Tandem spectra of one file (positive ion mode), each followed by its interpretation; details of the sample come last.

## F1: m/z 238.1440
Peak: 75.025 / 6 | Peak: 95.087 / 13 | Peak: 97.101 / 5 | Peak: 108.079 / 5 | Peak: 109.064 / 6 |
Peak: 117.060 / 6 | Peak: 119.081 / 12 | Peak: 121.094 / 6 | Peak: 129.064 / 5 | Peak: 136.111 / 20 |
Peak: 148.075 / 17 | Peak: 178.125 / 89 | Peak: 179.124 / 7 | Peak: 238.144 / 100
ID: The ion is C13H20NO3+. This scan alone may not settle the call. RT = 3.1 min

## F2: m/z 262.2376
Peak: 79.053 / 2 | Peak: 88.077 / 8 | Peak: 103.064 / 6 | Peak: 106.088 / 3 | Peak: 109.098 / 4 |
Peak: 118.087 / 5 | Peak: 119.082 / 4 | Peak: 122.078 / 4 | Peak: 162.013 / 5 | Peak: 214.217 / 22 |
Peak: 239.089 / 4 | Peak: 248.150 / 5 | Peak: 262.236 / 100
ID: Ion formula probably C14H32NO3+. RT = 3.2 min

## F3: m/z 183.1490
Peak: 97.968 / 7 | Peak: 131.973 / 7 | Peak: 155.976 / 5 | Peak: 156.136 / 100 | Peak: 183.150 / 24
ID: Ion formula probably C10H19N2O+. Some main peaks are unassigned, so the spectrum may be mixed. RT = 3.1 min

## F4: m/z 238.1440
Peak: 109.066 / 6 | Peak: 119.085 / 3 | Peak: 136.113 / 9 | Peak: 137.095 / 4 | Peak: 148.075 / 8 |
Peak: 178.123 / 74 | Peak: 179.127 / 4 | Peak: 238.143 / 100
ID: Ion C13H20NO3+, likely [M+H]+ of C13H19NO3; structure open. RT = 3.2 min.
Peaks: 109.066 C7H9O+; 119.085 C9H11+; 136.113 C9H14N+; 137.095 C9H13O+; 148.075 C9H10NO+ loss of C4H10O2; 178.123 C11H16NO+ loss of C2H4O2; 238.143 C13H20NO3+ precursor

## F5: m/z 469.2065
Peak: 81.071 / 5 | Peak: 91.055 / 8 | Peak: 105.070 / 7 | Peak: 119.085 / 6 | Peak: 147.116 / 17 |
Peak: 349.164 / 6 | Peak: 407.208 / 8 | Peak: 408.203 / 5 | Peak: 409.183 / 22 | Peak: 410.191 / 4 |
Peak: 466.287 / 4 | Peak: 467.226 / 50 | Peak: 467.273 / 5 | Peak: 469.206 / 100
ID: By mass alone: 147.116 C11H15+, 119.085 C9H11+, 105.070 C8H9+, 81.071 C6H9+. Formula: undetermined. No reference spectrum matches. RT = 3.2 min

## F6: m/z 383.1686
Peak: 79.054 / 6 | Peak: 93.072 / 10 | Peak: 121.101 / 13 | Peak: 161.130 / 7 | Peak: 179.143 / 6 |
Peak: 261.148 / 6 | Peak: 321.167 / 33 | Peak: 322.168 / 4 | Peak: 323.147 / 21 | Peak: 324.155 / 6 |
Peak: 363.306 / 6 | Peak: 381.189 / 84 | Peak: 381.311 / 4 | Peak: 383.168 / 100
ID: Ion C17H28NaO8+, likely [M+Na]+ of C17H28O8; structure open. RT = 3.1 min

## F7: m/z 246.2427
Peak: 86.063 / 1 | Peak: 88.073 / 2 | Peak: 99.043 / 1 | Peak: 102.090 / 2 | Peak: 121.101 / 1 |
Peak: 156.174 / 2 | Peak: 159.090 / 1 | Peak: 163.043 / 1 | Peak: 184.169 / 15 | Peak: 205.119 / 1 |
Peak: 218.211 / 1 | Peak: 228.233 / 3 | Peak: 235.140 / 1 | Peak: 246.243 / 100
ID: Ion formula probably C14H32NO2+. RT = 3.1 min.
Peaks: 121.101 C9H13+; 156.174 C10H22N+ loss of C4H10O2; 184.169 C11H22NO+ loss of C3H10O; 218.211 C12H28NO2+ loss of C2H4; 228.233 C14H30NO+ loss of H2O; 246.243 C14H32NO2+ precursor

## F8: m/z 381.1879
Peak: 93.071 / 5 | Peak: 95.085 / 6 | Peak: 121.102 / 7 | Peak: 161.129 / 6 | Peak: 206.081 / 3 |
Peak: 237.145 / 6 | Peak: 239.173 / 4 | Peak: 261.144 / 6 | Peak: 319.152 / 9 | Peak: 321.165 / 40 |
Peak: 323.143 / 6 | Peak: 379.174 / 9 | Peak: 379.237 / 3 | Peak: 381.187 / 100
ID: Ion formula probably C18H30NaO7+. This scan alone may not settle the call. RT = 3.1 min.
Peaks: 95.085 C7H11+; 237.145 C12H22NaO3+; 321.165 C16H26NaO5+ loss of C2H4O2; 381.187 C18H30NaO7+ precursor

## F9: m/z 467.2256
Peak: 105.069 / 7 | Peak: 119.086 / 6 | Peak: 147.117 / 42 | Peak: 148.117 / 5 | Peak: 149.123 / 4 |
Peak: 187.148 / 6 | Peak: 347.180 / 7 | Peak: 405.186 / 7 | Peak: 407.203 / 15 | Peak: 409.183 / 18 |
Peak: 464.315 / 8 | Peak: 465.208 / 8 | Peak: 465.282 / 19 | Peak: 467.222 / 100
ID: Ion C22H36NaO9+, likely [M+Na]+ of C22H36O9; structure open. This scan alone may not settle the call. RT = 3.2 min.
Peaks: 105.069 C8H9+; 119.086 C9H11+; 147.117 C11H15+; 187.148 C14H19+; 405.186 C20H30NaO7+ loss of C2H6O2; 407.203 C20H32NaO7+ loss of C2H4O2; 409.183 C19H30NaO8+ loss of C3H6O; 467.222 C22H36NaO9+ precursor

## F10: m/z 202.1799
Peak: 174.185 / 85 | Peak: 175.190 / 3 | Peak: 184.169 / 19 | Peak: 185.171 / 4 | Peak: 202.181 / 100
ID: Ion C11H24NO2+, likely [M+H]+ of C11H23NO2; structure open. This scan alone may not settle the call. RT = 3.1 min.
Peaks: 174.185 C10H24NO+ loss of CO; 184.169 C11H22NO+ loss of H2O; 202.181 C11H24NO2+ precursor

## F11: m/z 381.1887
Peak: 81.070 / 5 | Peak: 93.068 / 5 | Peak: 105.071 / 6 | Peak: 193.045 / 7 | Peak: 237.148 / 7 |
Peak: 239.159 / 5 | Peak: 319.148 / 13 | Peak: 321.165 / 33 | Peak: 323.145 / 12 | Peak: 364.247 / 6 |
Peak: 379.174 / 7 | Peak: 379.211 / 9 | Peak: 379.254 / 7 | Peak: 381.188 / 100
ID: The ion is C18H30NaO7+. This scan alone may not settle the call. RT = 3.1 min

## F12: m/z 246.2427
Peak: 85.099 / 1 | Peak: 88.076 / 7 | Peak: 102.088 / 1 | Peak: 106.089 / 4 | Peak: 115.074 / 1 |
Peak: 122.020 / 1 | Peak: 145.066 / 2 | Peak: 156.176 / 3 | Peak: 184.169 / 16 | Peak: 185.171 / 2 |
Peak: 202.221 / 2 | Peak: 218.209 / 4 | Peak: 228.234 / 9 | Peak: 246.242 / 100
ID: The ion is C14H32NO2+. This scan alone may not settle the call. RT = 3.1 min

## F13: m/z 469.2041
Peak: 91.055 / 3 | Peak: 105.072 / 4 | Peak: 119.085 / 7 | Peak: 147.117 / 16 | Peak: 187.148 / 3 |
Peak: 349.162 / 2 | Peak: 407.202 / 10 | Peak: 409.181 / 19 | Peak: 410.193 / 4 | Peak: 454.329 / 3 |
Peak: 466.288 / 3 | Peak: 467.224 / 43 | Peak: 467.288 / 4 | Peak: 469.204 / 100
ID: Ion formula probably C21H34NaO10+. This ion alone may not settle the call. RT = 3.2 min.
Peaks: 91.055 C7H7+; 119.085 C9H11+; 147.117 C11H15+; 187.148 C14H19+; 349.162 C17H26NaO6+; 407.202 C20H32NaO7+ loss of CH2O3; 409.181 C19H30NaO8+ loss of C2H4O2; 410.193 C21H30O8+•; 469.204 C21H34NaO10+ precursor

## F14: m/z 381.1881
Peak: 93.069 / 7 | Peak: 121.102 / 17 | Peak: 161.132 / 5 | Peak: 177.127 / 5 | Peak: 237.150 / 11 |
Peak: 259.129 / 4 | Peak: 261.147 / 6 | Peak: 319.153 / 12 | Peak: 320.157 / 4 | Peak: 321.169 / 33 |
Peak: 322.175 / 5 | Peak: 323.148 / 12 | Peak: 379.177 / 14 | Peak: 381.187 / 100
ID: Ion C18H30NaO7+, likely [M+Na]+ of C18H30O7; structure open. RT = 3.1 min

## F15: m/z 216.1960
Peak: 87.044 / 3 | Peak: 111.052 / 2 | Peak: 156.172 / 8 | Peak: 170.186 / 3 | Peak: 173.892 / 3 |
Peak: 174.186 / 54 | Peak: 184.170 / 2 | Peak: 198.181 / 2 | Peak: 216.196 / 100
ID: Ion C12H26NO2+, likely [M+H]+ of C12H25NO2; structure open. This scan alone may not settle the call. RT = 3.2 min.
Peaks: 87.044 C4H7O2+; 174.186 C10H24NO+ loss of C2H2O; 216.196 C12H26NO2+ precursor
Ranked candidates for C12H25NO2 [M+H]+: CC(=O)NCCCCCCCCCCO (in silico), p=13%; CCCCCCCCN(CCO)C(C)=O (in silico), p=4%; something else, p=83%

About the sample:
Organism or sample type: Homo sapiens
Instrument: maXis
Material: feces (swab extract)
Extract: 90% ethanol
Data set: AMG 500 09202016
